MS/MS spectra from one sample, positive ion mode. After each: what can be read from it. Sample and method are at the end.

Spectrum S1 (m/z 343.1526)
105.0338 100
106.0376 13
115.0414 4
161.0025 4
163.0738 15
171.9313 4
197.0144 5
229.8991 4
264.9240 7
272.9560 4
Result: [M+H]+ of C20H22O5; best candidate, uncertain: Di(propylene glycol) dibenzoate, CC(COCC(C)OC(=O)c1ccccc1)OC(=O)c1ccccc1. Estimated probability 0.57. Retention time: 13.8 min.
Annotated peaks: 105.0338 C7H5O+
Structure candidates for C20H22O5 [M+H]+, most likely first: Di(propylene glycol) dibenzoate, CC(COCC(C)OC(=O)c1ccccc1)OC(=O)c1ccccc1: 57% | 2-(2-benzoyloxypropoxy)propyl benzoate, CC(COC(=O)c1ccccc1)OCC(C)OC(=O)c1ccccc1: 8% | 3-(2-benzoyloxypropoxy)propyl benzoate, CC(COCCCOC(=O)c1ccccc1)OC(=O)c1ccccc1: 7% | none of these: 28%

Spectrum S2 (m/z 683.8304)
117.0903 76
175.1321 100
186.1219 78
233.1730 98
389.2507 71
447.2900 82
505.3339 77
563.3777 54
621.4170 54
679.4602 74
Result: Unassigned. Retention time: 13.0 min.

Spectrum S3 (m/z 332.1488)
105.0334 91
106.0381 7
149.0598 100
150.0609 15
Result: Best structure, with high confidence: Diethylene glycol dibenzoate, O=C(OCCOCCOC(=O)c1ccccc1)c1ccccc1 (C18H18O5, [M+NH4]+). Likely class: Benzene and substituted derivatives. A better scan would help confirm this. Estimated probability 0.91. Retention time: 13.5 min.
Annotated peaks: 105.0334 C7H5O+ benzoyl | 149.0598 C9H9O2+ (*CCOC(=O)c1ccccc1)
Structure candidates for C18H18O5 [M+NH4]+, most likely first: Diethylene glycol dibenzoate, O=C(OCCOCCOC(=O)c1ccccc1)c1ccccc1: 91% | none of these: 9%

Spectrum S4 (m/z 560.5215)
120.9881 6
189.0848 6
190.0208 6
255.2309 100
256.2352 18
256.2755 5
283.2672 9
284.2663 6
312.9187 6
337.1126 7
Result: Tentative composition C33H70NO5+. A better scan would help confirm this. Estimated probability 0.73. Retention time: 12.8 min.
Annotated peaks: 255.2309 C16H31O2+

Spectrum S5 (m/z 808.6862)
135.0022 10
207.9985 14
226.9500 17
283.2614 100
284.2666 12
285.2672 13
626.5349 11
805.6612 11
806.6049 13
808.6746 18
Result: Tentative composition C45H94NO10+. A better scan would help confirm this. Retention time: 13.1 min.

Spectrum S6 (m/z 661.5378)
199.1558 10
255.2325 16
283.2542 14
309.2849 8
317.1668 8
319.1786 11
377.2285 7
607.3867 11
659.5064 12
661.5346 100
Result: Tentative composition C41H73O6+. A better scan would help confirm this. Retention time: 13.0 min.

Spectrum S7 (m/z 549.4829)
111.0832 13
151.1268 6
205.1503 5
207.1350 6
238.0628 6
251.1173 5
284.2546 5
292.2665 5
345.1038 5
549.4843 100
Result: Tentative composition C33H66NaO4+. This ion alone may not settle the call. Retention time: 12.9 min.

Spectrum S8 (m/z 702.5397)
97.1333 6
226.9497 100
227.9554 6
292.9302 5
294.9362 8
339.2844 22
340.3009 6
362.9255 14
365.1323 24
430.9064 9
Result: Tentative composition C39H77NO7P+. A better scan would help confirm this. Some main peaks are unassigned, so the spectrum may be mixed. Retention time: 13.2 min.

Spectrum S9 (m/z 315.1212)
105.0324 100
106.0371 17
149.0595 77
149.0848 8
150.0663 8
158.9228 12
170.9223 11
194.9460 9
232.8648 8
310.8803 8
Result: [M+H]+ of C18H18O5; probably Diethylene glycol dibenzoate, O=C(OCCOCCOC(=O)c1ccccc1)c1ccccc1 or a near isomer. Estimated probability 0.74. Retention time: 13.4 min.
Annotated peaks: 105.0324 C7H5O+ | 149.0595 C9H9O2+
Structure candidates for C18H18O5 [M+H]+, most likely first: Diethylene glycol dibenzoate, O=C(OCCOCCOC(=O)c1ccccc1)c1ccccc1: 43% | 2-[2-(2-benzoyloxyethoxy)ethyl]benzoic acid, O=C(OCCOCCc1ccccc1C(=O)O)c1ccccc1: 5% | none of these: 52%

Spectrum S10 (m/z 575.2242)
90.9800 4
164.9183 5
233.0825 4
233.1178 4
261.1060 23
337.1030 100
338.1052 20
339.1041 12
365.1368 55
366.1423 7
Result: Likely formula C31H36O9 ([M+Na]+, ion C31H36NaO9+). Estimated probability 0.77. Retention time: 13.3 min.
Annotated peaks: 337.1030 C18H18NaO5+ | 339.1041 C14H20NaO8+

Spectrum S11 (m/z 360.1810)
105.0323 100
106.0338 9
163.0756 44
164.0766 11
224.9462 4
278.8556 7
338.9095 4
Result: Ion formula C20H26NO5+; adduct and structure open. A better scan would help confirm this. Estimated probability 0.91. Retention time: 13.6 min.
Annotated peaks: 105.0323 C7H5O+ | 163.0756 C10H11O2+

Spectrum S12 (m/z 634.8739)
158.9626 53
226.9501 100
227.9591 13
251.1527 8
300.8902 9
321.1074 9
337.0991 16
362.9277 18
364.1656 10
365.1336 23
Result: Likely inorganic or metal-containing ion. A better scan would help confirm this. Estimated probability 0.78. Retention time: 13.3 min.

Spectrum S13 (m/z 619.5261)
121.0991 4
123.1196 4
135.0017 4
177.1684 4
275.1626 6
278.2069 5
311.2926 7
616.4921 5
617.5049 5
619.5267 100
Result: Tentative composition C39H71O5+. A better scan would help confirm this. Retention time: 12.9 min.

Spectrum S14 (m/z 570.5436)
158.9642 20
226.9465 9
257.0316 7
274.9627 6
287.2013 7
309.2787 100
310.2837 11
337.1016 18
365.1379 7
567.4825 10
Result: Tentative composition C35H72NO4+. Estimated probability 0.55. Retention time: 12.9 min.
Annotated peaks: 309.2787 C20H37O2+

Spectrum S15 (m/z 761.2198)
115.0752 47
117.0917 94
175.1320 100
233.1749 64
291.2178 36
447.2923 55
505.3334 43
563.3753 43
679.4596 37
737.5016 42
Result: Small ions: 115.0752 C6H11O2+. Retention time: 12.9 min.

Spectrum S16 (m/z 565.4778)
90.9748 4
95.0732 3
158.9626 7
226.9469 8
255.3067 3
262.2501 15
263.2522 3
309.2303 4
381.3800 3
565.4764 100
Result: Tentative composition C33H66NaO5+. This ion alone may not settle the call. Retention time: 13.1 min.

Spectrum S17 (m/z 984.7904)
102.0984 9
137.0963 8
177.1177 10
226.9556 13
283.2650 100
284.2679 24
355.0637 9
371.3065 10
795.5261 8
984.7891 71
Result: Small ions: 137.0963 C9H13O+. Retention time: 13.0 min.

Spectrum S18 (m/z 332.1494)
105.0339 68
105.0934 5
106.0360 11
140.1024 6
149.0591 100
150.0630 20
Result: [M+NH4]+ of C18H18O5; probably Diethylene glycol dibenzoate, O=C(OCCOCCOC(=O)c1ccccc1)c1ccccc1 or a near isomer. Estimated probability 0.87. Retention time: 13.0 min.
Annotated peaks: 105.0339 C7H5O+ | 149.0591 C9H9O2+
Structure candidates for C18H18O5 [M+NH4]+, most likely first: Diethylene glycol dibenzoate, O=C(OCCOCCOC(=O)c1ccccc1)c1ccccc1: 48% | none of these: 52%

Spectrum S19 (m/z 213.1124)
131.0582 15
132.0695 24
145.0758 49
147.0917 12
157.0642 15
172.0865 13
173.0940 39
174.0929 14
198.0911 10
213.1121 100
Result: Tentative composition C12H13N4+. A better scan would help confirm this. Retention time: 13.2 min.

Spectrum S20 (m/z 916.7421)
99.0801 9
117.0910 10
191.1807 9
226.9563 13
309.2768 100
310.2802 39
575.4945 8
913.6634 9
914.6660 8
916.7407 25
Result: Small ions: 117.0910 C6H13O2+, 99.0801 C6H11O+. Retention time: 12.8 min.

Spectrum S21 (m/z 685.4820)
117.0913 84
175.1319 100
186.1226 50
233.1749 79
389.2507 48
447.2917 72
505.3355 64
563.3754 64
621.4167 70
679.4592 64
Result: Small ions: 117.0913 C6H13O2+. Retention time: 13.2 min.

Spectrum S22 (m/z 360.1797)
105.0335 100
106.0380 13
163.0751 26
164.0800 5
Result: Tentative composition C20H26NO5+. Estimated probability 0.63. Retention time: 13.0 min.
Annotated peaks: 105.0335 C7H5O+ | 163.0751 C10H11O2+
Structure candidates for C20H22O5 [M+NH4]+, most likely first: Di(propylene glycol) dibenzoate, CC(COCC(C)OC(=O)c1ccccc1)OC(=O)c1ccccc1: 29% | 2-(2-benzoyloxypropoxy)propyl benzoate, CC(COC(=O)c1ccccc1)OCC(C)OC(=O)c1ccccc1: 19% | 2-(1-benzoyloxypropan-2-yloxy)propyl benzoate, CC(COC(=O)c1ccccc1)OC(C)COC(=O)c1ccccc1: 6% | 3-(3-benzoyloxypropoxy)propyl benzoate, O=C(OCCCOCCCOC(=O)c1ccccc1)c1ccccc1: 4% | none of these: 42%

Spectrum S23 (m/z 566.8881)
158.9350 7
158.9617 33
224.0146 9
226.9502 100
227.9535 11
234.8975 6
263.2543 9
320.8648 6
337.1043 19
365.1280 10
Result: Likely inorganic or metal-containing ion. Estimated probability 0.65. Retention time: 13.3 min.

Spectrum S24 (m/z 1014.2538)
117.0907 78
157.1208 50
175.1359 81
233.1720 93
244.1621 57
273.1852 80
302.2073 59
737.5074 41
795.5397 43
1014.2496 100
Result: Small ions: 117.0907 C6H13O2+. Retention time: 12.9 min.

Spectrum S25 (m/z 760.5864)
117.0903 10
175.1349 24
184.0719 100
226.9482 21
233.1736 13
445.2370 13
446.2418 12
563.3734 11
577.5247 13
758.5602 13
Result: Ion formula C42H83NO8P+; adduct and structure open. Likely class: Glycerophospholipids. A better scan would help confirm this. Estimated probability 0.94. Retention time: 13.3 min.
Annotated peaks: 117.0903 C6H13O2+ | 175.1349 C12H17N+• | 184.0719 C5H15NO4P+ | 233.1736 C12H25O4+ | 446.2418 C22H39O7P+•

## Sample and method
Sample origin: Homo sapiens
Mass spectrometer: maXis
Study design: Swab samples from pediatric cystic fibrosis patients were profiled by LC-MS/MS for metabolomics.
Clinical group: pediatric cystic fibrosis
Method: maXis LC-MS/MS
Study: Pediatric CF samples
